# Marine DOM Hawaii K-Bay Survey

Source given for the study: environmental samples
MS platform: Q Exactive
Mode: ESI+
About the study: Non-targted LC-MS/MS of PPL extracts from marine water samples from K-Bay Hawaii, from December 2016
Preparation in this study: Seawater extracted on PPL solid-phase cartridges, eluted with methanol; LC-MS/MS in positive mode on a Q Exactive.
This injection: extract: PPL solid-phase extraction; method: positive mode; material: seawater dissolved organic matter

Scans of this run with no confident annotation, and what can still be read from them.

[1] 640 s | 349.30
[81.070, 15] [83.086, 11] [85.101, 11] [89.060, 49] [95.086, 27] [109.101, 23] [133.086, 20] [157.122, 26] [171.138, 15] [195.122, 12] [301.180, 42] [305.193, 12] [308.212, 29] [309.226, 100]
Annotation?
Low-mass fragments fit 109.101 C8H13+, 95.086 C7H11+, 89.060 C4H9O2+, 85.101 C6H13+, 83.086 C6H11+, 81.070 C6H9+. No formula scored well. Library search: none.

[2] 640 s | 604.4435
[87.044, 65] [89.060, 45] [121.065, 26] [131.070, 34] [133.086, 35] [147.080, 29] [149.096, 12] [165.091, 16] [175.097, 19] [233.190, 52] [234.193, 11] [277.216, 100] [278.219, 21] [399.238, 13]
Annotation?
Low-mass fragments fit 89.060 C4H9O2+, 87.044 C4H7O2+. No formula scored well. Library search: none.

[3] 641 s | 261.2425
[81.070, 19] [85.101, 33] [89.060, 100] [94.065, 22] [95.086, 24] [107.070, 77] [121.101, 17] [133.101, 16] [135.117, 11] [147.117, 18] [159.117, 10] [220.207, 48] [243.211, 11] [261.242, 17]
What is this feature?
Low-mass fragments fit 107.070 C4H11O3+, 89.060 C4H9O2+, 85.101 C6H13+. No formula scored well. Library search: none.
